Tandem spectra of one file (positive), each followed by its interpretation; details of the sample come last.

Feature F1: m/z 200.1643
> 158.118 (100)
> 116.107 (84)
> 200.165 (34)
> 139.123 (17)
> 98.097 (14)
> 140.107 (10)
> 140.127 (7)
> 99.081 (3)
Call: Likely formula C11H21NO2 ([M+H]+, ion C11H22NO2+). Estimated probability 0.74. Elutes at 4639 s.
Annotated peaks: 98.097 = C6H12N+; 116.107 = C6H14NO+ (C5H8O lost); 140.107 = C8H14NO+ (C3H8O lost); 158.118 = C8H16NO2+ (C3H6 lost); 200.165 = C11H22NO2+ (precursor)

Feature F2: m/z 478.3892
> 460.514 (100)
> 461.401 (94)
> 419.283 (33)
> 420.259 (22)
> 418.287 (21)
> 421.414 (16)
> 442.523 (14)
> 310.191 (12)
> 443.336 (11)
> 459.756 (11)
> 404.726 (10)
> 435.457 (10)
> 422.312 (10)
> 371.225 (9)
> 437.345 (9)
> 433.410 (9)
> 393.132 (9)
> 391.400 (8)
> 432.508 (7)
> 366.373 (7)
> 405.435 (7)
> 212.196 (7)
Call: Tentative composition C29H52NO4+. A better scan would help confirm this. Some main peaks are unassigned, so the spectrum may be mixed. Elutes at 4633 s.

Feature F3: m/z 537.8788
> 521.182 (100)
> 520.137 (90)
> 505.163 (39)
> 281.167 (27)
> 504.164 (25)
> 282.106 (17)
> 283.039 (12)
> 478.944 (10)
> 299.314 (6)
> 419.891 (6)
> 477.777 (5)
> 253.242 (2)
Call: Reads as inorganic or metal-containing ion. A better scan would help confirm this. Estimated probability 0.78. Elutes at 4650 s.

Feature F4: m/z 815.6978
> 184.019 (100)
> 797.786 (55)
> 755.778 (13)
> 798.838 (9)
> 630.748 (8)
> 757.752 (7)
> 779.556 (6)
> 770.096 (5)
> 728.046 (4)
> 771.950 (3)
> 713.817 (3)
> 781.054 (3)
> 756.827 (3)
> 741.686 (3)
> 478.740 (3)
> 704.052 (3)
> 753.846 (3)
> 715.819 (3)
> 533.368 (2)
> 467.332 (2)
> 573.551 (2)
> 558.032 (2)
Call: Ion formula C47H96N2O6P+; adduct and structure open. A better scan would help confirm this. Elutes at 4644 s.

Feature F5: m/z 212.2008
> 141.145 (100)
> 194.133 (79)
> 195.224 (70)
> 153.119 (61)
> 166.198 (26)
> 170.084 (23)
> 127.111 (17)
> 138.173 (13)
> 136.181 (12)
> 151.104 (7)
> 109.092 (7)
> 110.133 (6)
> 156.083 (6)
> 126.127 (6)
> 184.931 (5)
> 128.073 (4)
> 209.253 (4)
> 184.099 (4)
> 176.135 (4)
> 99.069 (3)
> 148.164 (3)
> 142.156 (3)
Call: Tentative composition C13H26NO+. A better scan would help confirm this. Some main peaks are unassigned, so the spectrum may be mixed. Elutes at 4647 s.

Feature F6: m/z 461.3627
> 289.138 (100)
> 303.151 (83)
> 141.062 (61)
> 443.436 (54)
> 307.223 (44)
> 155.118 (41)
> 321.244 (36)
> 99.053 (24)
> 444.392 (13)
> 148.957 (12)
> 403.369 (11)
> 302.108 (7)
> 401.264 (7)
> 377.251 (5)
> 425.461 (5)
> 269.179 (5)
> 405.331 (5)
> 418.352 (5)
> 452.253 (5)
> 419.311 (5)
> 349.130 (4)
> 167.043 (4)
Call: Ion formula C29H49O4+; adduct and structure open. A better scan would help confirm this. Some main peaks are unassigned, so the spectrum may be mixed. Elutes at 4649 s.

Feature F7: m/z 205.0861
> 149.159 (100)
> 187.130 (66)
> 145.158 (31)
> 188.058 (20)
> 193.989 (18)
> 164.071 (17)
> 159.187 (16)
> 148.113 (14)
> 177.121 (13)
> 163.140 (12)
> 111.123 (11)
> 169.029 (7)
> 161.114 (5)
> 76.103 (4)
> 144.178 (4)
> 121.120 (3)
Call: Tentative composition C12H13O3+. A better scan would help confirm this. Some main peaks are unassigned, so the spectrum may be mixed. Elutes at 4625 s.

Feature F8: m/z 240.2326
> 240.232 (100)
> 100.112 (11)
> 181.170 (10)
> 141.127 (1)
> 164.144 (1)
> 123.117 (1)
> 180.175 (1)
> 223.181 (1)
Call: Tentative composition C15H30NO+. Estimated probability 0.64. Elutes at 4625 s.
Annotated peaks: 100.112 = C6H14N+; 123.117 = C9H15+; 141.127 = C9H17O+ (C6H13N lost); 180.175 = C12H22N+ (C3H8O lost); 240.232 = C15H30NO+ (precursor)

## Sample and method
Organism or sample type: Homo sapiens
MS platform: LTQ Orbitrap Velos
Study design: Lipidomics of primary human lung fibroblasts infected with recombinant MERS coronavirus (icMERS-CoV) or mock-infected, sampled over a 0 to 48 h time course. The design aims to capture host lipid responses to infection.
Time: 24 h
Method: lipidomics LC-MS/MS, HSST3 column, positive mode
Treatment: mock infection (control)
Material: primary lung fibroblasts
Project: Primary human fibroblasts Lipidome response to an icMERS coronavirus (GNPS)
